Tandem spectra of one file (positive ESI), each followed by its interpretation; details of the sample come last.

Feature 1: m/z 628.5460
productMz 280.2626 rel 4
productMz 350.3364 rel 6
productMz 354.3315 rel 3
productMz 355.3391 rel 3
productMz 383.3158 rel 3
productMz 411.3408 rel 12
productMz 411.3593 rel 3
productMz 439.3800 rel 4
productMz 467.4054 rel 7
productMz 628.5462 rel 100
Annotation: Unknown. tR 575 s.

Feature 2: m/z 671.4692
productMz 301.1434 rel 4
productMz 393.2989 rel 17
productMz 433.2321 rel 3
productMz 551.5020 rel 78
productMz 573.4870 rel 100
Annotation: Tentative formulas, best first: C41H67O5S+, score 0.22. tR 660 s.

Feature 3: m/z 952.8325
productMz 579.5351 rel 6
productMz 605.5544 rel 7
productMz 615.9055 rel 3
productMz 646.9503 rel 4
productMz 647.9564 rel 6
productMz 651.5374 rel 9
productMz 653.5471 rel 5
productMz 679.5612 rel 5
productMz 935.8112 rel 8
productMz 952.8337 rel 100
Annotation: The ion is C61H110NO6+. tR 638 s.

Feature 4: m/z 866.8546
productMz 537.5234 rel 15 label C35H69O3+
productMz 551.5020 rel 3
productMz 565.5531 rel 60 label C37H73O3+
productMz 579.5350 rel 100
productMz 593.5872 rel 91 label C39H77O3+
productMz 607.5690 rel 8
productMz 621.6163 rel 2
productMz 849.8265 rel 15 label C55H109O5+ loss of NH3
Annotation: The ion is C55H112NO5+. Class: Glycerolipids. Estimated probability 0.99. tR 683 s.

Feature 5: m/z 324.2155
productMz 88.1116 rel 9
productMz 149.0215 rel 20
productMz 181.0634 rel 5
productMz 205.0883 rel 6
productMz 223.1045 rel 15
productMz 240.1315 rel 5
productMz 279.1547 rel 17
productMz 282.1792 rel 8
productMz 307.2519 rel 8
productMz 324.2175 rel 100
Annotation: Fragments with one fitting formula: 88.1116 C5H14N+. tR 694 s.

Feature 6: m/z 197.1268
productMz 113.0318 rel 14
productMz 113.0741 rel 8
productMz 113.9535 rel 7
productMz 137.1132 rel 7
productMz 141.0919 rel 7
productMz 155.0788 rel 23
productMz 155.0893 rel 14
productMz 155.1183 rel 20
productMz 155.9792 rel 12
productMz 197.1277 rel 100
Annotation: Neutral losses: C3H6 to 155.0788. Fragments with one fitting formula: 155.1183 C8H15N2O+. tR 693 s.

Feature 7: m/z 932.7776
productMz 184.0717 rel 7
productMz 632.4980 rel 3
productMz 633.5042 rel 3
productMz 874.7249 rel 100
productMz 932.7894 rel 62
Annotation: Tentative composition C57H104NO8+. What was isolated is the M+2 isotope of that ion. tR 542 s.

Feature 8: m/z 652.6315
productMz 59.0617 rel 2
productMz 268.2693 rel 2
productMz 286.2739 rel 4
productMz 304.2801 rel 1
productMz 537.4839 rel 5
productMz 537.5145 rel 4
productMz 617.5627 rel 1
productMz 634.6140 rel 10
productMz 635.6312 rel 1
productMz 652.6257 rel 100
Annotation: Likely inorganic or metal-containing ion. Estimated probability 0.65. tR 480 s.

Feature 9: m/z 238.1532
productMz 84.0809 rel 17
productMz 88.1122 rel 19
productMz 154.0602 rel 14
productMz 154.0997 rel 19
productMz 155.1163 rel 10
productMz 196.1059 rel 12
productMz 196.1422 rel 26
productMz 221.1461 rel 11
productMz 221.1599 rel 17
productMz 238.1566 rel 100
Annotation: Neutral losses: C2H2O to 196.1422, C3H6 to 196.1059. Fragments with one fitting formula: 154.0602 C6H8N3O2+, 88.1122 C5H14N+, 84.0809 C5H10N+. Commonly read as 84.0809 (lysine or pipecolate immonium), though other structures fit. tR 693 s.

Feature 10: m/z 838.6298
productMz 146.9806 rel 1
productMz 184.0719 rel 2 label C5H15NO4P+
productMz 361.2722 rel 1 label C23H37O3+
productMz 633.5835 rel 1
productMz 653.5482 rel 13
productMz 655.5632 rel 5 label C43H75O4+
productMz 683.5948 rel 1 label C45H79O4+
productMz 779.5565 rel 11 label C45H80O8P+ loss of C3H9N
productMz 780.5910 rel 3 label C45H83NO7P+ loss of C3H6O
productMz 838.6340 rel 100 label C48H89NO8P+ (precursor)
Annotation: A weak lead: PC 40:4, C48H88NO8P, [M+H]+. Estimated probability 0.61. tR 462 s.

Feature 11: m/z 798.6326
productMz 149.0227 rel 5 label C8H5O3+
productMz 279.1604 rel 2
productMz 391.2842 rel 27 label C24H39O4+
productMz 465.3573 rel 3
productMz 467.3699 rel 2
productMz 618.6191 rel 2
productMz 657.5884 rel 7
productMz 739.5563 rel 12 label C41H81NaO7P+ loss of C3H9N
productMz 780.6622 rel 7
productMz 798.6335 rel 100 label C44H90NNaO7P+ (precursor)
Annotation: Probably PC O-36:0, C44H90NO7P, as [M+Na]+. Another ion of the same compound would help confirm this. Estimated probability 0.82. tR 478 s.

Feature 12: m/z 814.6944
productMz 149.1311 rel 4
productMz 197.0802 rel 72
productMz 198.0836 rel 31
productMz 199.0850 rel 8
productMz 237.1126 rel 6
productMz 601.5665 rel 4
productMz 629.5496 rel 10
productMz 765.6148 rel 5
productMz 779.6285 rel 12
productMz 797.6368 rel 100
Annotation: The ion is C51H92NO6+. This scan alone may not settle the call. tR 569 s.

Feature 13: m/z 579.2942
productMz 301.1406 rel 100 label C16H22NaO4+
productMz 579.2930 rel 17 label C32H44NaO8+ (precursor)
Annotation: Tentative composition C32H44NaO8+. Estimated probability 0.82. tR 449 s.

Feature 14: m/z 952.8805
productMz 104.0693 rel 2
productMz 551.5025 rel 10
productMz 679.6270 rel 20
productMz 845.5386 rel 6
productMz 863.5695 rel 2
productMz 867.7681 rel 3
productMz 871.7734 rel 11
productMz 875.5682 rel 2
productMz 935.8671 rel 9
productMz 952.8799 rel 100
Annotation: Not annotated. tR 656 s.

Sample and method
Organism: Mus musculus
Run details: treatment: BSA (control); method: QTOF positive mode; material: macrophages; genotype: wild type
Title: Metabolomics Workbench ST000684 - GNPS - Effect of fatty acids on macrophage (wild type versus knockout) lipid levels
